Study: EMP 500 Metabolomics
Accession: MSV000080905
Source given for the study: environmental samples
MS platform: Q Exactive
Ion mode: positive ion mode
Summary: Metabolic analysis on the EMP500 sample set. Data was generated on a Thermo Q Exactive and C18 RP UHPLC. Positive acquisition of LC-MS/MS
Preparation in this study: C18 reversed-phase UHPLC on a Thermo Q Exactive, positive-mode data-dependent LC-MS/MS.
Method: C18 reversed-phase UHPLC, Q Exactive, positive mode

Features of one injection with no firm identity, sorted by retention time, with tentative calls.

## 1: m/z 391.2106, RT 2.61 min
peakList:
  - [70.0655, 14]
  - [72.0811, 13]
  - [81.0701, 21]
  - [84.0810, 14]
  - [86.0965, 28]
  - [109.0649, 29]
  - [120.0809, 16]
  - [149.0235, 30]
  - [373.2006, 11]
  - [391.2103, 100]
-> Mass differences fit H2O to 373.2006. Low-mass fragments fit 120.0809 C8H10N+, 86.0965 C5H12N+, 84.0810 C5H10N+, 81.0701 C6H9+, 72.0811 C4H10N+, 70.0655 C4H8N+.

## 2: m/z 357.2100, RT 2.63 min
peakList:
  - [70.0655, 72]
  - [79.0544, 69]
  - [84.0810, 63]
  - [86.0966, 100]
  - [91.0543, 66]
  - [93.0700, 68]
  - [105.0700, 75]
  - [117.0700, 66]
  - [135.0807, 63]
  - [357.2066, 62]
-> Low-mass fragments fit 117.0700 C9H9+, 105.0700 C8H9+, 93.0700 C7H9+, 91.0543 C7H7+, 86.0966 C5H12N+, 84.0810 C5H10N+, 79.0544 C6H7+, 70.0655 C4H8N+.

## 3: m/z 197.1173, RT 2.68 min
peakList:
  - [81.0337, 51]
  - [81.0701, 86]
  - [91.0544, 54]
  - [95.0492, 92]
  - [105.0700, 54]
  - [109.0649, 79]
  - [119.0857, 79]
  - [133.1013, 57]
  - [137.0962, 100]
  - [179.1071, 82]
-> Mass differences fit H2O to 179.1071, C2H4O2 to 137.0962. Low-mass fragments fit 119.0857 C9H11+, 105.0700 C8H9+, 91.0544 C7H7+, 81.0701 C6H9+, 81.0337 C5H5O+.

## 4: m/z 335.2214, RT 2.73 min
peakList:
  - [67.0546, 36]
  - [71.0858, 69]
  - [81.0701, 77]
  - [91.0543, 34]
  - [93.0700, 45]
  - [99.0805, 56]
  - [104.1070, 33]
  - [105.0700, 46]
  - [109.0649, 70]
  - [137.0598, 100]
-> Low-mass fragments fit 105.0700 C8H9+, 104.1070 C5H14NO+, 93.0700 C7H9+, 91.0543 C7H7+, 81.0701 C6H9+, 71.0858 C5H11+, 67.0546 C5H7+.

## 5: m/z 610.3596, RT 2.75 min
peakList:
  - [60.0812, 5, "C3H10N+"]
  - [70.0655, 5, "C4H8N+"]
  - [72.0811, 4, "C4H10N+"]
  - [73.0287, 4]
  - [84.0809, 4]
  - [86.0966, 13, "C5H12N+"]
  - [104.1071, 100, "C5H14NO+"]
  - [129.1023, 4]
  - [132.1021, 24, "C6H14NO2+"]
  - [610.3596, 25, "C33H48N5O6+ (precursor)"]
-> Tentative composition C33H48N5O6+. Another ion of the same compound would help confirm this.

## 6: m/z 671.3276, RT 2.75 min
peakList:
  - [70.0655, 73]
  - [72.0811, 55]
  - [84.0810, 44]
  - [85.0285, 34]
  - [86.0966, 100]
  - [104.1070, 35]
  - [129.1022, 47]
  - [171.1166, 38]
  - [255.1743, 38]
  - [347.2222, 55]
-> Mass differences fit C12H20O10 to 347.2222. Low-mass fragments fit 171.1166 C13H15+, 104.1070 C5H14NO+, 86.0966 C5H12N+, 85.0285 C4H5O2+, 84.0810 C5H10N+, 72.0811 C4H10N+, 70.0655 C4H8N+.

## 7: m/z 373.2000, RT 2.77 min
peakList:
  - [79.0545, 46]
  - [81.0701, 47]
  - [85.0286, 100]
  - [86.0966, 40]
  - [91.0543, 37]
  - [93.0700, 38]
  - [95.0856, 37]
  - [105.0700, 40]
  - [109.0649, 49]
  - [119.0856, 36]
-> Low-mass fragments fit 119.0856 C9H11+, 105.0700 C8H9+, 95.0856 C7H11+, 93.0700 C7H9+, 91.0543 C7H7+, 86.0966 C5H12N+, 85.0286 C4H5O2+, 81.0701 C6H9+, 79.0545 C6H7+.

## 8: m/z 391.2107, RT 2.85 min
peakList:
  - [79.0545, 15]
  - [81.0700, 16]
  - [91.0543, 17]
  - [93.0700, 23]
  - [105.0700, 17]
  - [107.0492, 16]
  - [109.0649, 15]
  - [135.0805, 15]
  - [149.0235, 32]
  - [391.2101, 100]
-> Low-mass fragments fit 105.0700 C8H9+, 93.0700 C7H9+, 91.0543 C7H7+, 81.0700 C6H9+, 79.0545 C6H7+.

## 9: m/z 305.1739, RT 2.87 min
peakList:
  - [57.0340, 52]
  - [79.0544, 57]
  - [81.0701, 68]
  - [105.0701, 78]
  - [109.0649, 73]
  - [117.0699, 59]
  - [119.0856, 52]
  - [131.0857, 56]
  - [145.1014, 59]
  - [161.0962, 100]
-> Low-mass fragments fit 119.0856 C9H11+, 117.0699 C9H9+, 105.0701 C8H9+, 81.0701 C6H9+, 79.0544 C6H7+, 57.0340 C3H5O+.

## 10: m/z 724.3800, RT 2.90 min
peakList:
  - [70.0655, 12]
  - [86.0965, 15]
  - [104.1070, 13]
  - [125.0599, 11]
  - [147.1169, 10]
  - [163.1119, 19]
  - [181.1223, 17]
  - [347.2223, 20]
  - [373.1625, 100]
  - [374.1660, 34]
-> Low-mass fragments fit 147.1169 C11H15+, 104.1070 C5H14NO+, 86.0965 C5H12N+, 70.0655 C4H8N+.

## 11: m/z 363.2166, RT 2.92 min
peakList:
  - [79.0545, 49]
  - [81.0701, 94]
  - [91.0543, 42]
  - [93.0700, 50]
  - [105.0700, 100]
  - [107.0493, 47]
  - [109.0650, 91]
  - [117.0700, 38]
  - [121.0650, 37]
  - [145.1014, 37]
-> Low-mass fragments fit 117.0700 C9H9+, 105.0700 C8H9+, 93.0700 C7H9+, 91.0543 C7H7+, 81.0701 C6H9+, 79.0545 C6H7+.

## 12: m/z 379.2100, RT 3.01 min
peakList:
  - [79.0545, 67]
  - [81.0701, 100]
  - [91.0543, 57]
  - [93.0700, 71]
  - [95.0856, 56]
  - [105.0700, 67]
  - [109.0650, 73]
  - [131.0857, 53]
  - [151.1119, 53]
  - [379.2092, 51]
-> Low-mass fragments fit 105.0700 C8H9+, 95.0856 C7H11+, 93.0700 C7H9+, 91.0543 C7H7+, 81.0701 C6H9+, 79.0545 C6H7+.

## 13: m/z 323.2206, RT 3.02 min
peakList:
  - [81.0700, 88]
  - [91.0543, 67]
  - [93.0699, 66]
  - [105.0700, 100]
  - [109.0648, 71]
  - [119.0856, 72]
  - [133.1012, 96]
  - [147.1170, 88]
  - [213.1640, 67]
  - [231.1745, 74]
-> Low-mass fragments fit 147.1170 C11H15+, 119.0856 C9H11+, 105.0700 C8H9+, 93.0699 C7H9+, 91.0543 C7H7+, 81.0700 C6H9+.

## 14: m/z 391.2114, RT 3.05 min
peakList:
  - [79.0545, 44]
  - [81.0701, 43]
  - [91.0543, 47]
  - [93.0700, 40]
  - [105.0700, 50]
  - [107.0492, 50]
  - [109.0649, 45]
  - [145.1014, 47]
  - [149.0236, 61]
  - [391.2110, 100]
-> Low-mass fragments fit 105.0700 C8H9+, 93.0700 C7H9+, 91.0543 C7H7+, 81.0701 C6H9+, 79.0545 C6H7+.

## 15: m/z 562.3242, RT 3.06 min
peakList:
  - [67.0546, 90, "C5H7+"]
  - [81.0701, 69, "C6H9+"]
  - [86.0966, 85]
  - [91.0543, 75, "C7H7+"]
  - [105.0700, 70, "C8H9+"]
  - [147.1170, 67, "C11H15+"]
  - [159.1171, 75, "C12H15+"]
  - [171.1169, 71, "C13H15+"]
  - [187.0967, 75, "C9H15O4+"]
  - [347.2223, 100]
-> Tentative composition C27H48NO11+. A better scan would help confirm this.

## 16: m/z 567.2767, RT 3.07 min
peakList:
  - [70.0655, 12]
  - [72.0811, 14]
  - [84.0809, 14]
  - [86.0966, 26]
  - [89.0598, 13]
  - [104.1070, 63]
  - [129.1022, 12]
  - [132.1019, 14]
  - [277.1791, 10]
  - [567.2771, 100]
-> Low-mass fragments fit 104.1070 C5H14NO+, 89.0598 C4H9O2+, 86.0966 C5H12N+, 84.0809 C5H10N+, 72.0811 C4H10N+, 70.0655 C4H8N+. Candidate ion formulas, none certain: C24H43N2O13+ 0.11.

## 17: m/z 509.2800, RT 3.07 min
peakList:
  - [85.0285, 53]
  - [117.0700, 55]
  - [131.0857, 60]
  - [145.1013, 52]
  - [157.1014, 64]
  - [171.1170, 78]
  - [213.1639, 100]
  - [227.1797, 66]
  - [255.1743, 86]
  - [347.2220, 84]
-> Low-mass fragments fit 171.1170 C13H15+, 157.1014 C12H13+, 117.0700 C9H9+, 85.0285 C4H5O2+.

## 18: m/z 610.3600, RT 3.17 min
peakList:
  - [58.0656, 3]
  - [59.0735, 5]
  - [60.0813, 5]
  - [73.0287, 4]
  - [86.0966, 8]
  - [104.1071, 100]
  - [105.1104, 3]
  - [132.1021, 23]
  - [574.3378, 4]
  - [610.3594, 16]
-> Candidate ion formulas, none certain: C32H52NO10+ 0.73. Assuming C32H52NO10+: peaks explained: 574.3378 C32H48NO8+, 132.1021 C6H14NO2+, 104.1071 C5H14NO+, 86.0966 C5H12N+, 60.0813 C3H10N+.

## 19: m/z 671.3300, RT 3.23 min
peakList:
  - [85.0286, 52, "C4H5O2+"]
  - [91.0391, 46, "C3H7O3+"]
  - [157.1015, 38, "C12H13+"]
  - [159.1171, 37, "C12H15+"]
  - [171.1170, 48, "C13H15+"]
  - [213.1641, 74, "C16H21+"]
  - [227.1799, 47, "C17H23+"]
  - [237.1640, 59, "C18H21+"]
  - [255.1745, 100, "C18H23O+"]
  - [347.2224, 92, "C21H31O4+"]
-> Tentative composition C33H51O14+.

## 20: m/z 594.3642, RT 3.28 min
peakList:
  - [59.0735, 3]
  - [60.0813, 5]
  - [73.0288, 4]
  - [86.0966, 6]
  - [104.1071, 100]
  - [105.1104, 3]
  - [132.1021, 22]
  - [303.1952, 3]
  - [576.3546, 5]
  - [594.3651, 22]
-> Candidate ion formulas, none certain: C32H52NO9+ 0.76. Assuming C32H52NO9+: fragment formulas: 576.3546 C32H50NO8+, 132.1021 C6H14NO2+, 104.1071 C5H14NO+, 86.0966 C5H12N+, 73.0288 C3H5O2+, 60.0813 C3H10N+.

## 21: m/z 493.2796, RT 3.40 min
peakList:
  - [85.0286, 66, "C4H5O2+"]
  - [91.0543, 57, "C7H7+"]
  - [105.0700, 55, "C8H9+"]
  - [117.0700, 56, "C9H9+"]
  - [131.0858, 58]
  - [133.1013, 58]
  - [144.0809, 60]
  - [159.1171, 100, "C12H15+"]
  - [239.1798, 69, "C18H23+"]
  - [331.2269, 59, "C21H31O3+ (loss of C6H10O5)"]
-> Composition C27H41O8+; not identified further. A better scan would help confirm this.

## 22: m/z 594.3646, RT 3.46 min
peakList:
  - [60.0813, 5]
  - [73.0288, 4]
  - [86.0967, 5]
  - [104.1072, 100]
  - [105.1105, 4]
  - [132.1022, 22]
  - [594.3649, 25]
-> Candidate ion formulas, none certain: C32H52NO9+ 0.69. Assuming C32H52NO9+: main product ions: 132.1022 C6H14NO2+, 104.1072 C5H14NO+, 86.0967 C5H12N+, 73.0288 C3H5O2+, 60.0813 C3H10N+.

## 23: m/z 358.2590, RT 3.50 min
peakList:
  - [67.0547, 29, "C5H7+"]
  - [79.0546, 32, "C6H7+"]
  - [81.0702, 43, "C6H9+"]
  - [91.0544, 35, "C7H7+"]
  - [93.0701, 40, "C7H9+"]
  - [105.0700, 40, "C8H9+"]
  - [109.0649, 32, "C7H9O+"]
  - [117.0699, 33, "C9H9+"]
  - [137.0599, 35, "C8H9O2+"]
  - [277.1796, 100, "C17H25O3+ (loss of C2H11NO2)"]
-> Ion C19H36NO5+, likely [M+NH4]+ of C19H32O5; structure open.

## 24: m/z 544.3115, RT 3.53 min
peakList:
  - [91.0543, 33, "C7H7+"]
  - [93.0700, 29, "C7H9+"]
  - [95.0857, 24, "C7H11+"]
  - [105.0701, 26, "C8H9+"]
  - [119.0341, 43, "C4H7O4+"]
  - [119.0857, 42, "C9H11+"]
  - [145.1014, 24]
  - [147.1171, 50, "C11H15+"]
  - [159.1171, 28, "C12H15+"]
  - [347.2225, 100, "C21H31O4+ (loss of C6H15NO6)"]
-> Tentative composition C27H46NO10+.

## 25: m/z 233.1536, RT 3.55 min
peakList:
  - [79.0545, 27, "C6H7+ (loss of C9H14O2)"]
  - [81.0701, 28, "C6H9+ (loss of C9H12O2)"]
  - [93.0700, 39, "C7H9+ (loss of C8H12O2)"]
  - [121.1013, 27]
  - [131.0858, 33]
  - [135.1170, 49, "C10H15+ (loss of C5H6O2)"]
  - [149.1328, 52, "C11H17+ (loss of C4H4O2)"]
  - [159.1171, 25, "C12H15+ (loss of C3H6O2)"]
  - [173.1328, 32, "C13H17+ (loss of C2H4O2)"]
  - [215.1799, 100]
-> Composition C15H21O2+; not identified further.

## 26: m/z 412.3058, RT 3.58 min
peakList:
  - [55.0548, 70, "C4H7+"]
  - [67.0547, 70, "C5H7+"]
  - [79.0545, 71, "C6H7+"]
  - [81.0702, 79, "C6H9+"]
  - [83.0858, 81, "C6H11+"]
  - [91.0544, 81, "C7H7+"]
  - [93.0700, 88, "C7H9+"]
  - [95.0857, 60, "C7H11+"]
  - [105.0701, 100, "C8H9+"]
  - [119.0858, 62, "C9H11+"]
-> Ion C23H42NO5+, likely [M+NH4]+ of C23H38O5; structure open.

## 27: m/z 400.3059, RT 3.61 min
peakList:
  - [67.0546, 37, "C5H7+"]
  - [79.0545, 30, "C6H7+"]
  - [81.0701, 46, "C6H9+"]
  - [91.0543, 30, "C7H7+"]
  - [93.0700, 53, "C7H9+"]
  - [95.0856, 40, "C7H11+"]
  - [121.1014, 65]
  - [131.0857, 37]
  - [167.1069, 100, "C10H15O2+"]
  - [329.2477, 52, "C22H33O2+ (loss of H9NO3)"]
-> A weak lead: FA 22:3;O3, C22H38O5, [M+NH4]+.

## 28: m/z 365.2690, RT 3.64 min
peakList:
  - [67.0547, 67, "C5H7+"]
  - [81.0702, 98, "C6H9+"]
  - [93.0700, 72, "C7H9+"]
  - [95.0857, 94, "C7H11+"]
  - [105.0701, 58, "C8H9+"]
  - [107.0857, 62, "C8H11+"]
  - [119.0858, 58, "C9H11+"]
  - [131.0858, 57]
  - [329.2477, 100, "C22H33O2+ (loss of 2 H2O)"]
  - [347.2589, 61, "C22H35O3+ (loss of H2O)"]
-> Tentative composition C22H37O4+. A better scan would help confirm this.

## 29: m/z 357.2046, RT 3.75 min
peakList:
  - [67.0547, 8, "C5H7+"]
  - [79.0545, 9, "C6H7+"]
  - [81.0702, 9, "C6H9+"]
  - [91.0544, 11, "C7H7+"]
  - [93.0700, 11, "C7H9+"]
  - [105.0701, 12, "C8H9+"]
  - [119.0857, 9, "C9H11+"]
  - [131.0857, 9]
  - [303.1957, 8, "C19H27O3+ (loss of CH3NaO)"]
  - [357.2044, 100, "C20H30NaO4+ (precursor)"]
-> Tentative composition C20H30NaO4+. Another ion of the same compound would help confirm this.

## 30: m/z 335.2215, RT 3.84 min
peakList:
  - [71.0859, 80, "C5H11+"]
  - [79.0545, 56, "C6H7+"]
  - [81.0701, 100, "C6H9+"]
  - [91.0543, 61, "C7H7+"]
  - [93.0700, 76, "C7H9+"]
  - [95.0856, 77, "C7H11+"]
  - [99.0806, 66, "C6H11O+"]
  - [109.0650, 73, "C7H9O+"]
  - [119.0857, 59, "C9H11+"]
  - [319.2269, 55]
-> Composition C20H31O4+; not identified further. A better scan would help confirm this.

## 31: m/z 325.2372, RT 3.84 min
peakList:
  - [67.0546, 58, "C5H7+"]
  - [79.0545, 60, "C6H7+"]
  - [81.0701, 68, "C6H9+"]
  - [93.0700, 82, "C7H9+"]
  - [95.0856, 53, "C7H11+"]
  - [121.1013, 76]
  - [135.1170, 90, "C10H15+ (loss of C9H18O4)"]
  - [149.1328, 66, "C11H17+ (loss of C8H16O4)"]
  - [215.1799, 100, "C16H23+ (loss of C3H10O4)"]
  - [233.1903, 91, "C16H25O+ (loss of C3H8O3)"]
-> Probably MG 16:3, C19H32O4, as [M+H]+.

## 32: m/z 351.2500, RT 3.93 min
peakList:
  - [93.0700, 54, "C7H9+"]
  - [95.0856, 52, "C7H11+"]
  - [119.0857, 53, "C9H11+"]
  - [121.1013, 54]
  - [147.1170, 53, "C11H15+"]
  - [161.1327, 89, "C12H17+ (loss of C9H18O4)"]
  - [175.1483, 63, "C13H19+ (loss of C8H16O4)"]
  - [241.1953, 73, "C18H25+ (loss of C3H10O4)"]
  - [259.2057, 100, "C18H27O+ (loss of C3H8O3)"]
  - [351.2537, 72, "C21H35O4+ (precursor)"]
-> Probably MG 18:4, C21H34O4, as [M+H]+.

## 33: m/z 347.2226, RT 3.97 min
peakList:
  - [79.0545, 40, "C6H7+"]
  - [81.0701, 50, "C6H9+"]
  - [91.0544, 58, "C7H7+"]
  - [93.0700, 65, "C7H9+"]
  - [95.0857, 46, "C7H11+"]
  - [105.0701, 50, "C8H9+"]
  - [107.0857, 37, "C8H11+"]
  - [119.0857, 63, "C9H11+"]
  - [131.0857, 44]
  - [329.2477, 100]
-> Ion C21H31O4+, likely [M+H]+ of C21H30O4; structure open.

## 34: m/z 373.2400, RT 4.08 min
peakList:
  - [79.0545, 52, "C6H7+"]
  - [81.0701, 100, "C6H9+"]
  - [91.0543, 51, "C7H7+"]
  - [93.0700, 54, "C7H9+"]
  - [105.0700, 50, "C8H9+"]
  - [107.0493, 42, "C7H7O+"]
  - [109.0650, 92, "C7H9O+"]
  - [119.0857, 43, "C9H11+"]
  - [145.1013, 43]
  - [307.1902, 46, "C18H27O4+ (loss of C5H6)"]
-> Ion C23H33O4+, likely [M+H]+ of C23H32O4; structure open.
Chance of each structure for C23H32O4 [M+H]+: 20% Prorenoate, CC12CCC(=O)C=C1C1CC1C1C2CCC2(C)C1CCC2(O)CCC(=O)O; 80% something else
